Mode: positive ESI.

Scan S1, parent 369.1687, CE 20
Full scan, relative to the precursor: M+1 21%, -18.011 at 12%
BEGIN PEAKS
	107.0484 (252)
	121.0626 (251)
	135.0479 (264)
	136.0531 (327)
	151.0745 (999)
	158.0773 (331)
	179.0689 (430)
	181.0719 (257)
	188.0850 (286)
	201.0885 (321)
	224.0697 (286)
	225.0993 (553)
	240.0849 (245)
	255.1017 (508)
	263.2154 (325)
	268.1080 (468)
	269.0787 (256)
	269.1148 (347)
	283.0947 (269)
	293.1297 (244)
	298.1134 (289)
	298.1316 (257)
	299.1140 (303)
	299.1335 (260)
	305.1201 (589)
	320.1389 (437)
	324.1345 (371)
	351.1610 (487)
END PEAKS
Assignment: Ion formula probably C22H25O5+. Some main peaks are unassigned, so the spectrum may be mixed. Retention time: 27 s.

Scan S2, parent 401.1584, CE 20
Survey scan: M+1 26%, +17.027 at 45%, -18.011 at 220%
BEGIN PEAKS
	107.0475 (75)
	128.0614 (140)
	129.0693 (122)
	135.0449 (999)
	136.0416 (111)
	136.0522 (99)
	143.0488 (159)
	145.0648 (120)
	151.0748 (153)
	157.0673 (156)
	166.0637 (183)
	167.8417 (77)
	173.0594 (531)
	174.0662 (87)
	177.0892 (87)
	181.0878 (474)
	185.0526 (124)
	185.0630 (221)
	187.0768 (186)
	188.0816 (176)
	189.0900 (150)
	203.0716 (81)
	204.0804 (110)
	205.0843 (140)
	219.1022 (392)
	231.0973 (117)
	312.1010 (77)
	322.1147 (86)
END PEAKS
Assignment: [M+H]+ of C22H24O7; best candidate, uncertain: aschantin, COc1cc(C2OCC3C(c4ccc5c(c4)OCO5)OCC23)cc(OC)c1OC. Likely class: Furanoid lignans. Confidence 0.57. Retention time: 27 s.
Peak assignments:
- 107.0475 = C7H7O+
- 129.0693 = C10H9+
- 135.0449 = C8H7O2+
- 143.0488 = C10H7O+
- 145.0648 = C10H9O+
- 151.0748 = C9H11O2+
- 173.0594 = C11H9O2+
- 177.0892 = C11H13O2+
- 181.0878 = C10H13O3+
- 187.0768 = C12H11O2+
- 189.0900 = C12H13O2+
- 203.0716 = C12H11O3+
- 205.0843 = C12H13O3+
- 219.1022 = C13H15O3+
Structure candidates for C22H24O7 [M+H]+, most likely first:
- 0.57 aschantin, COc1cc(C2OCC3C(c4ccc5c(c4)OCO5)OCC23)cc(OC)c1OC
- 0.04 COc1ccc(C2OCC3C(c4ccc5c(c4)OCO5)OCC23)c(OC)c1OC
- 0.39 something else

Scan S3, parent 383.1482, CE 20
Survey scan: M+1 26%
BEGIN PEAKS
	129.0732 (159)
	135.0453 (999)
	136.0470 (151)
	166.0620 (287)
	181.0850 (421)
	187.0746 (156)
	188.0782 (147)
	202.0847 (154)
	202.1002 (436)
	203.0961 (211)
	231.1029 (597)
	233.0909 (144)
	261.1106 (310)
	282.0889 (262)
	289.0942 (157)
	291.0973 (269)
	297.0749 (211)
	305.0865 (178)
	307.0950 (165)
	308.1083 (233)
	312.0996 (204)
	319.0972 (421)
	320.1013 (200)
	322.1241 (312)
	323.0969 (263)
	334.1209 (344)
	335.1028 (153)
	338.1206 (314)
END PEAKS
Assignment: Ion formula probably C22H23O6+. A better scan would help confirm this. Confidence 0.83. Retention time: 27 s.
Peak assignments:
- 135.0453 = C8H7O2+
- 181.0850 = C10H13O3+
- 187.0746 = C12H11O2+
- 231.1029 = C14H15O3+
- 261.1106 = C15H17O4+
- 297.0749 = C17H13O5+
- 307.0950 = C19H15O4+
- 319.0972 = C20H15O4+
Structure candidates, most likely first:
- 0.06 aschantin, COc1cc(C2OCC3C(c4ccc5c(c4)OCO5)OCC23)cc(OC)c1OC as [M+H-H2O]+
- 0.06 Picropodophyllol, COc1cc(C2c3cc4c(cc3C(O)C(CO)C2CO)OCO4)cc(OC)c1OC as [M+H-2H2O]+
- 0.88 something else

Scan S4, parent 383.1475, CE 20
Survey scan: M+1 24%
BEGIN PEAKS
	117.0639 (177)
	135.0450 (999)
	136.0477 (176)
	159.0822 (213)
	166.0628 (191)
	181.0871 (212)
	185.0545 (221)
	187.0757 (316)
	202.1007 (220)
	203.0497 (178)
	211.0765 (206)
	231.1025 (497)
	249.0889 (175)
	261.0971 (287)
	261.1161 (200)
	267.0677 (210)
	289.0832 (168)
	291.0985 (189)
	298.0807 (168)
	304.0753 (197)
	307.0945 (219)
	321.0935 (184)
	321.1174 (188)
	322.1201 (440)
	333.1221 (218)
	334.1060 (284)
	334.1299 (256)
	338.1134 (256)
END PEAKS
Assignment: Ion formula probably C22H23O6+. Confidence 0.80. Retention time: 25 s.
Peak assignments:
- 135.0450 = C8H7O2+
- 181.0871 = C10H13O3+
- 187.0757 = C12H11O2+
- 211.0765 = C14H11O2+
- 231.1025 = C14H15O3+
- 249.0889 = C17H13O2+
- 267.0677 = C16H11O4+
- 289.0832 = C19H13O3+
- 291.0985 = C19H15O3+
- 307.0945 = C19H15O4+
Structure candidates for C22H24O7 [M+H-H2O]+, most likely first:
- 0.22 aschantin, COc1cc(C2OCC3C(c4ccc5c(c4)OCO5)OCC23)cc(OC)c1OC
- 0.78 something else

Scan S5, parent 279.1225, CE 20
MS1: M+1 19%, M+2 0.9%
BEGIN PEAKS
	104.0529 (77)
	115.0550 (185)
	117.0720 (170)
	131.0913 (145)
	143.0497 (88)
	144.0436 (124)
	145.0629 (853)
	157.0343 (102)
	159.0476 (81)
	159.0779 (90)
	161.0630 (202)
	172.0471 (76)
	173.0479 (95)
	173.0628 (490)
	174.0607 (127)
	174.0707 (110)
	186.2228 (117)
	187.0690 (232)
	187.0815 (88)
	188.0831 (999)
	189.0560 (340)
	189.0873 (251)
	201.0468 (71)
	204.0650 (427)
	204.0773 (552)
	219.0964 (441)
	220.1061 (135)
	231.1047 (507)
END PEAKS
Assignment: Ion formula probably C15H19O5+. A better scan would help confirm this. Some main peaks are unassigned, so the spectrum may be mixed. Retention time: 23 s.

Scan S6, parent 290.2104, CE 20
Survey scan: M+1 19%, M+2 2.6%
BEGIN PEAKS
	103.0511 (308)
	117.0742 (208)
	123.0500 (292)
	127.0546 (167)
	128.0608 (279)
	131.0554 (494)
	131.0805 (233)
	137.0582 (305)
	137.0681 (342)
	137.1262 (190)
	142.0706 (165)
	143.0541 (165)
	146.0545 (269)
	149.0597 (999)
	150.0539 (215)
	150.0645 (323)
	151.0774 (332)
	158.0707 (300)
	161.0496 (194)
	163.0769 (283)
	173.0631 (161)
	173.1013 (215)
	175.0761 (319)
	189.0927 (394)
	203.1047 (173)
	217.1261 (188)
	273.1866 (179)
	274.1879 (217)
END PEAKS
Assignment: Likely formula C18H27NO2 ([M+H]+, ion C18H28NO2+). Some main peaks are unassigned, so the spectrum may be mixed. Retention time: 23 s.

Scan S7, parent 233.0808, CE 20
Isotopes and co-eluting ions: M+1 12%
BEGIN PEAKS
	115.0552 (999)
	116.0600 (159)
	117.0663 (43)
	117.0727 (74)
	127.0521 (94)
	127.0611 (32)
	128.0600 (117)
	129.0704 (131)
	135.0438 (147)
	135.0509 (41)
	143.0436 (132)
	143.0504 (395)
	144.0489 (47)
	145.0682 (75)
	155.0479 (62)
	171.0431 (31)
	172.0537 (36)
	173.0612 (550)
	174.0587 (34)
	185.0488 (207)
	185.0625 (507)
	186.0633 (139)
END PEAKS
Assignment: Likely formula C13H12O4 ([M+H]+, ion C13H13O4+). A better scan would help confirm this. Confidence 0.71. Retention time: 27 s.
Peak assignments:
- 115.0552 = C9H7+
- 129.0704 = C10H9+
- 135.0438 = C8H7O2+
- 143.0504 = C10H7O+
- 155.0479 = C11H7O+
- 173.0612 = C11H9O2+
Structure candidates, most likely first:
- 0.07 Samin, OC1OCC2C(c3ccc4c(c3)OCO4)OCC12 as [M+H-H2O]+
- 0.04 O=C1CC(C=Cc2ccc3c(c2)OCO3)CO1 as [M+H]+ (in silico)
- 0.04 5-(1,3-benzodioxol-5-yl)-3-methylpenta-2,4-dienoic acid, CC(C=Cc1ccc2c(c1)OCO2)=CC(=O)O as [M+H]+
- 0.85 something else

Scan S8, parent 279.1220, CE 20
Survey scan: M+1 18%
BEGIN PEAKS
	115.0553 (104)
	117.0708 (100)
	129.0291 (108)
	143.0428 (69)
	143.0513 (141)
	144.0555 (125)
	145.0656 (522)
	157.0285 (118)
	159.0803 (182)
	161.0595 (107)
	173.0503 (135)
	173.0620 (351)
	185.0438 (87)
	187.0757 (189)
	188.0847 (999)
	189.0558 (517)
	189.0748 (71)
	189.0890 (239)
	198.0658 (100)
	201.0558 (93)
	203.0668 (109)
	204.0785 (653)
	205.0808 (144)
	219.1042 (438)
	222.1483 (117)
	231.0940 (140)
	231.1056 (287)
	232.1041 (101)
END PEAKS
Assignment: Likely formula C15H18O5 ([M+H]+, ion C15H19O5+). Confidence 0.81. Retention time: 27 s.
Peak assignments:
- 115.0553 = C9H7+
- 117.0708 = C9H9+
- 145.0656 = C10H9O+
- 159.0803 = C11H11O+
- 161.0595 = C10H9O2+
- 185.0438 = C8H9O5+
- 187.0757 = C12H11O2+
- 189.0558 = C11H9O3+
- 189.0748 = C8H13O5+
- 201.0558 = C12H9O3+

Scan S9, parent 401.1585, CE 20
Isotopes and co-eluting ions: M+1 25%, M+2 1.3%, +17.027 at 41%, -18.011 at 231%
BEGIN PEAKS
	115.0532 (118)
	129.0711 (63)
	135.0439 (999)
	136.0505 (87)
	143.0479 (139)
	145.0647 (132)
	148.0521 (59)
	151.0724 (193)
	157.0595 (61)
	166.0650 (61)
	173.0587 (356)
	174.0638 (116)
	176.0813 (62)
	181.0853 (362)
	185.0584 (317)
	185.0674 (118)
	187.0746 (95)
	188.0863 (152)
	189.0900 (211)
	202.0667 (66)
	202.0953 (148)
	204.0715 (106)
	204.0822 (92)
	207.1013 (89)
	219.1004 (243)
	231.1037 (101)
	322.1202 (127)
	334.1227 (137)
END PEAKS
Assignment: [M+H]+ of C22H24O7; best candidate, uncertain: aschantin, COc1cc(C2OCC3C(c4ccc5c(c4)OCO5)OCC23)cc(OC)c1OC. Likely class: Furanoid lignans. Confidence 0.57. Retention time: 26 s.
Peak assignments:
- 115.0532 = C9H7+
- 129.0711 = C10H9+
- 135.0439 = C8H7O2+
- 143.0479 = C10H7O+
- 145.0647 = C10H9O+
- 173.0587 = C11H9O2+
- 181.0853 = C10H13O3+
- 185.0584 = C12H9O2+
- 185.0674 = C5H13O7+
- 187.0746 = C12H11O2+
- 189.0900 = C12H13O2+
- 207.1013 = C12H15O3+
- 219.1004 = C13H15O3+
- 231.1037 = C14H15O3+
Structure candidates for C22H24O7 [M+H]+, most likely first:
- 0.57 aschantin, COc1cc(C2OCC3C(c4ccc5c(c4)OCO5)OCC23)cc(OC)c1OC
- 0.04 COc1ccc(C2OCC3C(c4ccc5c(c4)OCO5)OCC23)c(OC)c1OC
- 0.39 something else

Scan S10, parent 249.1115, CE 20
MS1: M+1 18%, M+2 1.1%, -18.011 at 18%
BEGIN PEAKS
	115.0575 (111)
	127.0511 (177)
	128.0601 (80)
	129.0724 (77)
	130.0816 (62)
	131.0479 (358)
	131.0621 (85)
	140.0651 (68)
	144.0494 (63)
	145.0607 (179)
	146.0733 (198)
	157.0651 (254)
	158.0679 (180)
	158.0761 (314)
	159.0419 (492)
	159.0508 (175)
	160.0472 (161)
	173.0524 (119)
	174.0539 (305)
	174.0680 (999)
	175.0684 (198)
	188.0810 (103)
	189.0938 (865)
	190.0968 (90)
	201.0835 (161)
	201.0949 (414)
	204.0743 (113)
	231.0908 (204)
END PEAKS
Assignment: Ion formula probably C14H17O4+. A better scan would help confirm this. Some main peaks are unassigned, so the spectrum may be mixed. Retention time: 25 s.

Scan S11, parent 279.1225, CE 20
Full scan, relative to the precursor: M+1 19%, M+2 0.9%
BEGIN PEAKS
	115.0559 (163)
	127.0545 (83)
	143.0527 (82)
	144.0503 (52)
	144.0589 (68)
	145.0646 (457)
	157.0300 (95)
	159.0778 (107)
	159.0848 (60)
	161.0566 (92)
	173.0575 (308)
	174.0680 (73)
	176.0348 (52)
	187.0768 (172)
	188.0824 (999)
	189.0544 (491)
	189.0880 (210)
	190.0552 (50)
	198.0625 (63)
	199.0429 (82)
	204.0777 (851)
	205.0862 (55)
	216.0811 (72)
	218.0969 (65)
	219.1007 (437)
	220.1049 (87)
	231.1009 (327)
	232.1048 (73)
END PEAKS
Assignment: Likely formula C15H18O5 ([M+H]+, ion C15H19O5+). Confidence 0.81. Retention time: 24 s.
Peak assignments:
- 115.0559 = C9H7+
- 127.0545 = C10H7+
- 145.0646 = C10H9O+
- 187.0768 = C12H11O2+
- 189.0544 = C11H9O3+
- 205.0862 = C12H13O3+
- 219.1007 = C13H15O3+
- 231.1009 = C14H15O3+

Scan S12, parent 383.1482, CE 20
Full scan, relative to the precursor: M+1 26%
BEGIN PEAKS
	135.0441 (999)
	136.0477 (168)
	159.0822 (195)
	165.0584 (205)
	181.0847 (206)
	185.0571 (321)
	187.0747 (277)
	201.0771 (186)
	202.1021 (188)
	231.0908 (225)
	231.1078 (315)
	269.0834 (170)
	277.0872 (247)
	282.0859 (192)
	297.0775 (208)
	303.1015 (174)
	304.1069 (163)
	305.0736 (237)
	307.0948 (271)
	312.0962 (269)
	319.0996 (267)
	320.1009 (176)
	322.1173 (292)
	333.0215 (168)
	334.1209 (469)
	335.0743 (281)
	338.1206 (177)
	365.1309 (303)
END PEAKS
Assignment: Ion formula probably C22H23O6+. Confidence 0.84. Retention time: 28 s.
Peak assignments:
- 135.0441 = C8H7O2+
- 181.0847 = C10H13O3+
- 187.0747 = C12H11O2+
- 201.0771 = C9H13O5+
- 269.0834 = C16H13O4+
- 277.0872 = C18H13O3+
- 297.0775 = C17H13O5+
- 303.1015 = C20H15O3+
- 307.0948 = C19H15O4+
- 319.0996 = C20H15O4+
Structure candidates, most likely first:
- 0.09 aschantin, COc1cc(C2OCC3C(c4ccc5c(c4)OCO5)OCC23)cc(OC)c1OC as [M+H-H2O]+
- 0.08 Picropodophyllol, COc1cc(C2c3cc4c(cc3C(O)C(CO)C2CO)OCO4)cc(OC)c1OC as [M+H-2H2O]+
- 0.83 something else

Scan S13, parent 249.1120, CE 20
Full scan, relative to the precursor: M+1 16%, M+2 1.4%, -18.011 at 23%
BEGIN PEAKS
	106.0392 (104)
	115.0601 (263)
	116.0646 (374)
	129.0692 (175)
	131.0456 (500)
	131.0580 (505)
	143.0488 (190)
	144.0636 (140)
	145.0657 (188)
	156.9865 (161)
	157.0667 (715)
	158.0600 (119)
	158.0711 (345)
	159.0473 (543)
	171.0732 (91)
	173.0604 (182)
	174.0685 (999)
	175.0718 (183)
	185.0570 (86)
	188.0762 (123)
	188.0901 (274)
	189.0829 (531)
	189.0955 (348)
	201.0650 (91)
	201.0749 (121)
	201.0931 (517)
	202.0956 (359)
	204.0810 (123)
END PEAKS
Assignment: Ion formula probably C14H17O4+. Some main peaks are unassigned, so the spectrum may be mixed. Retention time: 28 s.

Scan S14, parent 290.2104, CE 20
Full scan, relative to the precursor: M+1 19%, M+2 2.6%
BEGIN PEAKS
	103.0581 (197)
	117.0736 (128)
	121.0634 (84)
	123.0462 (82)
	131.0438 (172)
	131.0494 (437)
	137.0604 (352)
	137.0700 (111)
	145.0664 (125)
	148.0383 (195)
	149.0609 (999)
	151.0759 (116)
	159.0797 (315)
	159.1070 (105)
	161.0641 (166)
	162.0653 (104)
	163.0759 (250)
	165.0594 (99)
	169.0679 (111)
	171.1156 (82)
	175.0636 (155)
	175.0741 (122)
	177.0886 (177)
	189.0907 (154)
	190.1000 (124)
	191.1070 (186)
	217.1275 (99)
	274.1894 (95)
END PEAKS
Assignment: [M+H]+ of C18H27NO2; best candidate, uncertain: CC(C)=CCCC(C)CC1NCCc2cc(O)c(O)cc21. Confidence 0.61. Retention time: 24 s.
Peak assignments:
- 121.0634 = C8H9O+
- 131.0494 = C9H7O+
- 137.0604 = C8H9O2+
- 145.0664 = C10H9O+
- 148.0383 = C8H6NO2+
- 149.0609 = C9H9O2+
- 151.0759 = C9H11O2+
- 159.0797 = C11H11O+
- 163.0759 = C10H11O2+
- 171.1156 = C13H15+
- 175.0741 = C11H11O2+
- 189.0907 = C12H13O2+
- 191.1070 = C12H15O2+
Structure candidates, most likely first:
- 0.61 CC(C)=CCCC(C)CC1NCCc2cc(O)c(O)cc21 as [M+H]+
- 0.11 3-Hydroxybakuchiol, C=CC(C)(C=Cc1ccc(O)c(O)c1)CCC=C(C)C as [M+NH4]+
- 0.28 something else

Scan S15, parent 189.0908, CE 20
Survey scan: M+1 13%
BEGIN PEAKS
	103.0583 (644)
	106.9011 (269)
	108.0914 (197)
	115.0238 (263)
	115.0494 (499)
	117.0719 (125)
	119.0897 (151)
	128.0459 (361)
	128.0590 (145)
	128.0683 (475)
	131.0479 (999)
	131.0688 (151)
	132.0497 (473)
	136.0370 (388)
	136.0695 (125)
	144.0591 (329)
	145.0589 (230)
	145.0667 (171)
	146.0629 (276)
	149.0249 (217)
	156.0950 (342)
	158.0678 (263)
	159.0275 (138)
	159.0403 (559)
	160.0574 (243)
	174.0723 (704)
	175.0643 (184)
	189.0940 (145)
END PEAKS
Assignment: Composition C12H13O2+; not identified further. A better scan would help confirm this. Some main peaks are unassigned, so the spectrum may be mixed. Retention time: 23 s.

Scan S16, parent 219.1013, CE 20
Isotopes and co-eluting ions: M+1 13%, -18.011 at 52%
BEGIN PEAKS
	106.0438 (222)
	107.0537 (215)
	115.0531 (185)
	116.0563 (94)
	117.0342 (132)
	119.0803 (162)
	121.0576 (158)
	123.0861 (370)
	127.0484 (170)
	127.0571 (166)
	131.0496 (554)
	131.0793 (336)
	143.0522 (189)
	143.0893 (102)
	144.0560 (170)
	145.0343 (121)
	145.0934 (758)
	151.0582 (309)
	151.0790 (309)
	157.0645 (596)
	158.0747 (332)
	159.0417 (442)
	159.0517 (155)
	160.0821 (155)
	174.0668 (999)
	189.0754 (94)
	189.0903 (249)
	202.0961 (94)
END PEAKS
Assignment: Ion formula probably C13H15O3+. Some main peaks are unassigned, so the spectrum may be mixed. Retention time: 23 s.

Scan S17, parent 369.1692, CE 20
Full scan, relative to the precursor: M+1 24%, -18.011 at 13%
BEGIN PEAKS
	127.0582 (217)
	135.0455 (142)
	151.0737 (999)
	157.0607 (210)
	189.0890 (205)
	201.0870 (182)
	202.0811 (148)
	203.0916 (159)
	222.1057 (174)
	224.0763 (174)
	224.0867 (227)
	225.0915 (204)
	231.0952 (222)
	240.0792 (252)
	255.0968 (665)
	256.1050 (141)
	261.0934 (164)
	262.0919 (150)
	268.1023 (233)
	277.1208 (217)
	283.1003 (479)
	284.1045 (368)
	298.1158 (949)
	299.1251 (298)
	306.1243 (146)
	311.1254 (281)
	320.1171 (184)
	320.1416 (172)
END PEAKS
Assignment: Composition C22H25O5+; not identified further. Some main peaks are unassigned, so the spectrum may be mixed. Retention time: 26 s.

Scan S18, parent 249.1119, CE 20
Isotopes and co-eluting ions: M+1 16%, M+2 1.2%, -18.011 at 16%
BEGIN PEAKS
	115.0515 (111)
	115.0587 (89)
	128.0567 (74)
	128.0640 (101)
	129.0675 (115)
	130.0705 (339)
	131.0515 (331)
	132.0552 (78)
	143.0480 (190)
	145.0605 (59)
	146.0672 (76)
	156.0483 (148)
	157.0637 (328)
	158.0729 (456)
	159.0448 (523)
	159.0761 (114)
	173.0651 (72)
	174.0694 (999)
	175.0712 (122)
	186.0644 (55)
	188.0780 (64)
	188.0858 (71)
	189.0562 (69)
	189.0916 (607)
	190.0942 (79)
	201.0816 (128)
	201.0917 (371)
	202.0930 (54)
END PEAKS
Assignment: Ion formula probably C14H17O4+. A better scan would help confirm this. Some main peaks are unassigned, so the spectrum may be mixed. Retention time: 24 s.

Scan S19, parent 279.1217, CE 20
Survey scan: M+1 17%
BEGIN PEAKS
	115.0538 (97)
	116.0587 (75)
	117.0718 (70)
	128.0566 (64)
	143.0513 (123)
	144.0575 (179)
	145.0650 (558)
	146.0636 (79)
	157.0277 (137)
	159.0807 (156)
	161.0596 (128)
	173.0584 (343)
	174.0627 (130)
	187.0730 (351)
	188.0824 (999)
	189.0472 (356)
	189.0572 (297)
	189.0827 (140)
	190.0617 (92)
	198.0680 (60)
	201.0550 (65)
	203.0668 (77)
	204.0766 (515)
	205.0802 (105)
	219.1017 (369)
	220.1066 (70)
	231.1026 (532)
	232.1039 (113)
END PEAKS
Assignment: Likely formula C15H18O5 ([M+H]+, ion C15H19O5+). Confidence 0.82. Retention time: 26 s.
Peak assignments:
- 115.0538 = C9H7+
- 145.0650 = C10H9O+
- 159.0807 = C11H11O+
- 161.0596 = C10H9O2+
- 173.0584 = C11H9O2+
- 201.0550 = C12H9O3+
- 219.1017 = C13H15O3+
- 231.1026 = C14H15O3+

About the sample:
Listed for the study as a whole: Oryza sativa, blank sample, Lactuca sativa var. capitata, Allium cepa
Mass spectrometer: Waters Xevo G2 Q-Tof
Run details: organism: Lindera praecox; tissue: fruit
Title: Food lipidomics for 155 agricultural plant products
